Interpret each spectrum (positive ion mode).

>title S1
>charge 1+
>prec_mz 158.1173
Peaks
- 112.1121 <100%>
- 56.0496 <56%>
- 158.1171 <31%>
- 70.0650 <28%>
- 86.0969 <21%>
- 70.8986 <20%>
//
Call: C8H16NO2+; most likely C8H15NO2 as [M+H]+. No structure assigned. Class: Carboxylic acids and derivatives. (p = 0.83). It comes off at 19.3 min. Energy setting: 50.
Assigned peaks: 158.1171 C8H16NO2+ precursor; 112.1121 C7H14N+ (CH2O2 lost); 86.0969 C5H12N+ (C3H4O2 lost); 70.0650 C4H8N+ (C4H8O2 lost); 56.0496 C3H6N+ (C5H10O2 lost)

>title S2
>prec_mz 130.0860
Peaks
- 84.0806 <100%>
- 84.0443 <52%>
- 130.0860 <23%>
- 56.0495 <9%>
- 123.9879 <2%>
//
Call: Tentatively Pipecolic acid, O=C(O)C1CCCCN1 (C6H11NO2, [M+H]+). (p = 0.70). It comes off at 19.3 min. Energy setting: 50.
Possible structures for C6H11NO2 [M+H]+ (probability): Pipecolic acid, O=C(O)C1CCCCN1 (70%); none of these (30%)
Assigned peaks: 130.0860 C6H12NO2+ precursor; 84.0806 C5H10N+ (CH2O2 lost); 84.0443 C4H6NO+ (C2H6O lost); 56.0495 C3H6N+ (C3H6O2 lost)

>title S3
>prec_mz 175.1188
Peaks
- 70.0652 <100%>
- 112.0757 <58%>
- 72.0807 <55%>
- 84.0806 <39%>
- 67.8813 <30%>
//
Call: [M+H]+ of C6H14N4O2; a weak lead is Arginine, NC(N)=NCCCC(N)C(=O)O or something close to it. (p = 0.53) The spectrum may be mixed. It comes off at 19.3 min. Energy setting: 50.
Possible structures for C6H14N4O2 [M+H]+ (probability): Arginine, NC(N)=NCCCC(N)C(=O)O (43%); none of these (57%)
Assigned peaks: 84.0806 C5H10N+ (CH5N3O2 lost); 72.0807 C4H10N+ (C2H5N3O2 lost); 70.0652 C4H8N+ (C2H7N3O2 lost)

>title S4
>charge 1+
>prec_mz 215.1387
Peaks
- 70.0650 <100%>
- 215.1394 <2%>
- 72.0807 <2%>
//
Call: Likely H-Pro-Val-OH, CC(C)C(NC(=O)C1CCCN1)C(=O)O or a close isomer (C10H18N2O3, [M+H]+). Class: Carboxylic acids and derivatives. (p = 0.78). It comes off at 19.3 min. Energy setting: 50.
Possible structures for C10H18N2O3 [M+H]+ (probability): H-Pro-Val-OH, CC(C)C(NC(=O)C1CCCN1)C(=O)O (78%); none of these (22%)
Assigned peaks: 215.1394 C10H19N2O3+ precursor; 70.0650 C4H8N+ (C6H11NO3 lost)

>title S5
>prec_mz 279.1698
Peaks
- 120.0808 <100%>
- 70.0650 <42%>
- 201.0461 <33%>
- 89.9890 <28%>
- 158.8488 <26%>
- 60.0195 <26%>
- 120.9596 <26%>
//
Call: Ion formula probably C15H23N2O3+. (p = 0.72). It comes off at 19.3 min. Energy setting: 50.
Assigned peaks: 120.0808 C8H10N+ (C7H13NO3 lost); 70.0650 C4H8N+

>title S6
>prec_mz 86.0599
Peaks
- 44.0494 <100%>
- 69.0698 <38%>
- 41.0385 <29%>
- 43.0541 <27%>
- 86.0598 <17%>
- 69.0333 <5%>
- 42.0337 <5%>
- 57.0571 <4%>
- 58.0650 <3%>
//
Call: C4H8NO+; most likely C4H7NO as [M+H]+. No structure assigned. (p = 0.90) The spectrum may be mixed. It comes off at 19.3 min. Energy setting: 50.
Possible structures for C4H7NO [M+H]+ (probability): pyrrolidin-3-one, O=C1CCNC1 (10%); 2-methylazetidin-3-one, CC1NCC1=O (3%); none of these (87%)
Assigned peaks: 86.0598 C4H8NO+ precursor; 69.0333 C4H5O+ (NH3 lost); 44.0494 C2H6N+ (C2H2O lost); 43.0541 C3H7+ (HNCO lost); 42.0337 C2H4N+ (C2H4O lost); 41.0385 C3H5+ (CH3NO lost)

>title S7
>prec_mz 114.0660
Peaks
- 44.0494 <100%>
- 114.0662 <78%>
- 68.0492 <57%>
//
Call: Tentatively Creatinine, CN1CC(=O)NC1=N (C4H7N3O, [M+H]+). (p = 0.51) The spectrum may be mixed. It comes off at 19.3 min. Energy setting: 50.
Possible structures for C4H7N3O [M+H]+ (probability): Creatinine, CN1CC(=O)NC1=N (51%); none of these (49%)
Assigned peaks: 114.0662 C4H8N3O+ precursor; 44.0494 C2H6N+ (C2H2N2O lost)

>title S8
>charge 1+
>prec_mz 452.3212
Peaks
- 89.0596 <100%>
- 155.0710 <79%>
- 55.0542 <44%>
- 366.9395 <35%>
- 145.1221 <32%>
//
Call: Likely Bis[2-(2-butoxyethoxy)ethyl] hexandioate, CCCCOCCOCCOC(=O)CCCCC(=O)OCCOCCOCCCC (C22H42O8, [M+NH4]+). (p = 0.83). It comes off at 19.3 min. Energy setting: 50.
Possible structures for C22H42O8 [M+NH4]+ (probability): Bis[2-(2-butoxyethoxy)ethyl] hexandioate, CCCCOCCOCCOC(=O)CCCCC(=O)OCCOCCOCCCC (83%); none of these (17%)
Assigned peaks: 155.0710 C8H11O3+; 145.1221 C8H17O2+ (piece *CCOCCOCCCC); 89.0596 C4H9O2+; 55.0542 C4H7+

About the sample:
Organism: Escherichia coli
Acquired on: Thermo Orbitrap Exploris 240
Time: 0 h
Dose: 4x MIC
Material: culture supernatant
Strain: clinical isolate
Title: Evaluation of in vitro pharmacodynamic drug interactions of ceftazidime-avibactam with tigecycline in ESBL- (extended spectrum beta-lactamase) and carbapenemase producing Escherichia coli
